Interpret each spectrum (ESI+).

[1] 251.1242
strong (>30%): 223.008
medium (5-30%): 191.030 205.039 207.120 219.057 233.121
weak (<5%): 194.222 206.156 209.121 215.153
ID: Ion formula probably C12H20NaO4+. This ion alone may not settle the call. Much of the strong signal is not assigned to this ion. tR 546 s.

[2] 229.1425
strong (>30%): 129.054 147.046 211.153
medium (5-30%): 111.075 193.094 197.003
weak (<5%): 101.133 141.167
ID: Ion formula probably C12H21O4+. This scan alone may not settle the call. Much of the strong signal is not assigned to this ion. tR 546 s.

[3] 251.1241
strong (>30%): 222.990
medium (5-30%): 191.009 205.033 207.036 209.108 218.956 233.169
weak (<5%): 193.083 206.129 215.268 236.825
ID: Ion formula probably C12H20NaO4+. This ion alone may not settle the call. Much of the strong signal is not assigned to this ion. tR 547 s.

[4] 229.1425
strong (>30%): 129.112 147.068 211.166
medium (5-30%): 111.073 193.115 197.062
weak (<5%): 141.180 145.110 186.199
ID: Ion formula probably C12H21O4+. This scan alone may not settle the call. Much of the strong signal is not assigned to this ion. tR 547 s.

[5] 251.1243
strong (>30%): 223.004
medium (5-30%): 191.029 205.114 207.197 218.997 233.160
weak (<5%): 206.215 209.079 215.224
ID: Ion formula probably C12H20NaO4+. This ion alone may not settle the call. Much of the strong signal is not assigned to this ion. tR 548 s.

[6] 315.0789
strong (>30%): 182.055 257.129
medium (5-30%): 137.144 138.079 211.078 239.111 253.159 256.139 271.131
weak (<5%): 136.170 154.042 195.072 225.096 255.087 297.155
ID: Ion formula probably C10H16N2NaO8+. This scan alone may not settle the call. Much of the strong signal is not assigned to this ion. tR 548 s.

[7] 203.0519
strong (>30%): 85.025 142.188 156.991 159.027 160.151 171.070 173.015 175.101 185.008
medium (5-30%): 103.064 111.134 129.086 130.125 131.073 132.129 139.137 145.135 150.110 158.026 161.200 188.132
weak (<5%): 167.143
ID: Ion formula probably C7H8N4NaO2+. This ion alone may not settle the call. Much of the strong signal is not assigned to this ion. tR 548 s.

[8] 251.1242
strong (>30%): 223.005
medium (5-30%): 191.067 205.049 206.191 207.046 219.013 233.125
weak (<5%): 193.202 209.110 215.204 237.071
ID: Ion formula probably C12H20NaO4+. This ion alone may not settle the call. Much of the strong signal is not assigned to this ion. tR 549 s.

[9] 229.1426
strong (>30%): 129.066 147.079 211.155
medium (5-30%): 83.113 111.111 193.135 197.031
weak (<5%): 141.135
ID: Ion formula probably C12H21O4+. This scan alone may not settle the call. Much of the strong signal is not assigned to this ion. tR 549 s.

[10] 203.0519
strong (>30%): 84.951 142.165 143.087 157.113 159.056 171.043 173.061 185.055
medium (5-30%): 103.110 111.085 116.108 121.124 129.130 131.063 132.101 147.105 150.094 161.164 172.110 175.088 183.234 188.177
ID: Ion formula probably C7H8N4NaO2+. This ion alone may not settle the call. Much of the strong signal is not assigned to this ion. tR 549 s.

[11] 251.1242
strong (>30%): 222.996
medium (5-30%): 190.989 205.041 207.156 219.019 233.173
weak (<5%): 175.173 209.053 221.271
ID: Ion formula probably C12H20NaO4+. This ion alone may not settle the call. Much of the strong signal is not assigned to this ion. tR 550 s.

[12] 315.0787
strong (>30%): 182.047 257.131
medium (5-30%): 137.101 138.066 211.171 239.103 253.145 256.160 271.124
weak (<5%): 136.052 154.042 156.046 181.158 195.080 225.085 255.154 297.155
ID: Ion formula probably C10H16N2NaO8+. This scan alone may not settle the call. Much of the strong signal is not assigned to this ion. tR 550 s.

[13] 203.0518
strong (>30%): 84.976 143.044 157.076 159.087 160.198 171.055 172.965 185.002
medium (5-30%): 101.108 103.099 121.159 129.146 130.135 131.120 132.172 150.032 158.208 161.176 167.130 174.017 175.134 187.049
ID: Ion formula probably C7H8N4NaO2+. This ion alone may not settle the call. Much of the strong signal is not assigned to this ion. tR 550 s.

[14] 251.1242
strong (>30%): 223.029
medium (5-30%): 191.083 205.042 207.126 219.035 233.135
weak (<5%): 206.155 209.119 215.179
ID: Ion formula probably C12H20NaO4+. This ion alone may not settle the call. Much of the strong signal is not assigned to this ion. tR 551 s.

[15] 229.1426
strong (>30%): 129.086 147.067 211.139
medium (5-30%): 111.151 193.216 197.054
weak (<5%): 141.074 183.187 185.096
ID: Ion formula probably C12H21O4+. This scan alone may not settle the call. Much of the strong signal is not assigned to this ion. tR 551 s.

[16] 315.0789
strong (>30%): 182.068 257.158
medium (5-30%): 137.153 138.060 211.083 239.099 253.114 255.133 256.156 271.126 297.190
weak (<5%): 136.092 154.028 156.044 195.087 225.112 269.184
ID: Ion formula probably C10H16N2NaO8+. This scan alone may not settle the call. Much of the strong signal is not assigned to this ion. tR 551 s.

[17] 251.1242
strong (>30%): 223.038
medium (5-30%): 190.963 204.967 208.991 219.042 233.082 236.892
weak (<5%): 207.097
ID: Ion formula probably C12H20NaO4+. This ion alone may not settle the call. Much of the strong signal is not assigned to this ion. tR 553 s.

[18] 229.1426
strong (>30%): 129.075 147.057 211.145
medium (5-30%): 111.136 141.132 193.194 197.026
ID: Ion formula C12H21O4+; adduct and structure open. This scan alone may not settle the call. Much of the strong signal is not assigned to this ion. tR 553 s.

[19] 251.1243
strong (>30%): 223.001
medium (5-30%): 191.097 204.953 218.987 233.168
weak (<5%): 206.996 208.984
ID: Ion formula probably C12H20NaO4+. This ion alone may not settle the call. Much of the strong signal is not assigned to this ion. tR 554 s.

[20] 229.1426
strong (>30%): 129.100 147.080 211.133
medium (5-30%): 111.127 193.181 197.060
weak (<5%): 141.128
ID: Ion C12H21O4+, likely [M+H]+ of C12H20O4; structure open. tR 554 s.
Annotated peaks: 211.133 C12H19O3+ loss of H2O; 147.080 C10H11O+ loss of C2H10O3; 141.128 C9H17O+ loss of C3H4O3

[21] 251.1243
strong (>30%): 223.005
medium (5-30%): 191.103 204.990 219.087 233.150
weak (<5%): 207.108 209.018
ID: Ion formula probably C12H20NaO4+. This ion alone may not settle the call. Much of the strong signal is not assigned to this ion. tR 555 s.

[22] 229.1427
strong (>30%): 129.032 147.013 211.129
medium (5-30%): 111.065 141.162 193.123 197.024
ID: Ion formula C12H21O4+; adduct and structure open. This scan alone may not settle the call. tR 555 s.

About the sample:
Organism or sample type: Homo sapiens
MS platform: LTQ Orbitrap Velos (Thermo Scientific)
Material: maternal plasma
Data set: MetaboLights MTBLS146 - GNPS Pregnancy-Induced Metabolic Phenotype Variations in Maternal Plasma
Keywords: Homo sapiens
Repository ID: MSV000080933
